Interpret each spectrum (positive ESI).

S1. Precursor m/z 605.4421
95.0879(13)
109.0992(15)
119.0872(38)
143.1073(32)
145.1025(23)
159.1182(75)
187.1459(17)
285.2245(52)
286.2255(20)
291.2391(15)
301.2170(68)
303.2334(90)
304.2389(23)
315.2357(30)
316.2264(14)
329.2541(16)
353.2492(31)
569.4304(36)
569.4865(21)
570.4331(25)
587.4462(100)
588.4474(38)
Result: Ion formula probably C36H61O7+. tR 785 s.
Fragment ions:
109.0992: C8H13+
119.0872: C9H11+
143.1073: C8H15O2+
145.1025: C11H13+
187.1459: C14H19+
301.2170: C20H29O2+
303.2334: C20H31O2+
353.2492: C17H37O7+

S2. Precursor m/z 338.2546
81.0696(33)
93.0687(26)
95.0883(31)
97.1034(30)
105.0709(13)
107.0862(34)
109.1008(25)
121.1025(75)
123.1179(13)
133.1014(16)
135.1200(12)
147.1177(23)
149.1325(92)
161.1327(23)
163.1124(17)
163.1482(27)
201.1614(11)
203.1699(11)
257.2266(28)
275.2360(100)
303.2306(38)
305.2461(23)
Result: Ion formula probably C16H36NO6+. The call may need more than this one scan. tR 928 s.
Fragment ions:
81.0696: C6H9+
93.0687: C7H9+
105.0709: C8H9+
107.0862: C8H11+
109.1008: C8H13+
123.1179: C9H15+
133.1014: C10H13+
147.1177: C11H15+
149.1325: C11H17+
161.1327: C12H17+
163.1124: C11H15O+
163.1482: C12H19+

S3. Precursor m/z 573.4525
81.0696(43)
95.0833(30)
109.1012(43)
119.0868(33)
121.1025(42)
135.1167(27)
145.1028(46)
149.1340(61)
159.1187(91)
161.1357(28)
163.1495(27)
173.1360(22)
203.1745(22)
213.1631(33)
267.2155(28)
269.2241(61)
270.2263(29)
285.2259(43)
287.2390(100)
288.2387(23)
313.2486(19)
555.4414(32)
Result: Ion formula probably C36H61O5+. tR 995 s.
Fragment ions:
81.0696: C6H9+
109.1012: C8H13+
119.0868: C9H11+
135.1167: C10H15+
145.1028: C11H13+
149.1340: C11H17+
163.1495: C12H19+
213.1631: C16H21+
269.2241: C20H29+
287.2390: C20H31O+
313.2486: C22H33O+
555.4414: C36H59O4+ (loss of H2O)

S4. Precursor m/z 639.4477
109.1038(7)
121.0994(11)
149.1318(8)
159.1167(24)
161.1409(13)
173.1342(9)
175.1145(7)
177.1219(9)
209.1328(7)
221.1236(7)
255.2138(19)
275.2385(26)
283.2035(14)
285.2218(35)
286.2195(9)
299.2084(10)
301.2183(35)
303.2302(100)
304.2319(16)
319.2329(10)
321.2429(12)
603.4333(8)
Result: Ion formula probably C36H63O9+. This scan alone may not settle the call. tR 1024 s.
Fragment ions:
149.1318: C11H17+
173.1342: C13H17+
209.1328: C16H17+
275.2385: C19H31O+
283.2035: C20H27O+
285.2218: C20H29O+
301.2183: C20H29O2+
303.2302: C20H31O2+
321.2429: C20H33O3+

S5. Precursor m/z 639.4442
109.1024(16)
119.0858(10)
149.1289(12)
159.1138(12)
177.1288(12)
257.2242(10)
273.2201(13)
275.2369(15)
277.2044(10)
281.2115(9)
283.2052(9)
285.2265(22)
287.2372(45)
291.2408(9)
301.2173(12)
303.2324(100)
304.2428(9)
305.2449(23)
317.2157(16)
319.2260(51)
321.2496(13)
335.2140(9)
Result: Ion formula probably C36H63O9+. tR 1240 s.
Fragment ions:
109.1024: C8H13+
119.0858: C9H11+
177.1288: C12H17O+
257.2242: C19H29+
273.2201: C19H29O+
275.2369: C19H31O+
281.2115: C17H29O3+
283.2052: C20H27O+
287.2372: C20H31O+
301.2173: C20H29O2+
303.2324: C20H31O2+
305.2449: C20H33O2+
319.2260: C20H31O3+

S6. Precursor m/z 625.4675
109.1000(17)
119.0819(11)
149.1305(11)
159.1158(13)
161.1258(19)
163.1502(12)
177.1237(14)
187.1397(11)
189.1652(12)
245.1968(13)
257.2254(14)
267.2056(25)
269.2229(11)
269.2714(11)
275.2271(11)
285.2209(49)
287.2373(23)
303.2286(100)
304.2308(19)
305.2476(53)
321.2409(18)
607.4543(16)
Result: Ion formula probably C36H65O8+. tR 1310 s.
Fragment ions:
109.1000: C8H13+
149.1305: C11H17+
189.1652: C14H21+
257.2254: C19H29+
269.2229: C20H29+
285.2209: C20H29O+
287.2373: C20H31O+
303.2286: C20H31O2+
305.2476: C20H33O2+
321.2409: C20H33O3+
607.4543: C36H63O7+ (loss of H2O)

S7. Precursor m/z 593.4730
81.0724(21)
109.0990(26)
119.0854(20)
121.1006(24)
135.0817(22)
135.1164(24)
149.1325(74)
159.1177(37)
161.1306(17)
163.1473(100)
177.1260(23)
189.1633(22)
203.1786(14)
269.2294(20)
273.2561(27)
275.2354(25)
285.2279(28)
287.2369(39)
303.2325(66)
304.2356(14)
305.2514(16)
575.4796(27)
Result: Ion formula probably C36H65O6+. tR 1470 s.
Fragment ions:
119.0854: C9H11+
135.0817: C9H11O+
135.1164: C10H15+
149.1325: C11H17+
161.1306: C12H17+
163.1473: C12H19+
177.1260: C12H17O+
189.1633: C14H21+
203.1786: C15H23+
273.2561: C20H33+
275.2354: C19H31O+
287.2369: C20H31O+
303.2325: C20H31O2+

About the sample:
Source: Eremophila margarethae
MS platform: micrOTOF-Q II
Material: leaf extract
Setting: eremean
Phylogenetic clade: h10
Project: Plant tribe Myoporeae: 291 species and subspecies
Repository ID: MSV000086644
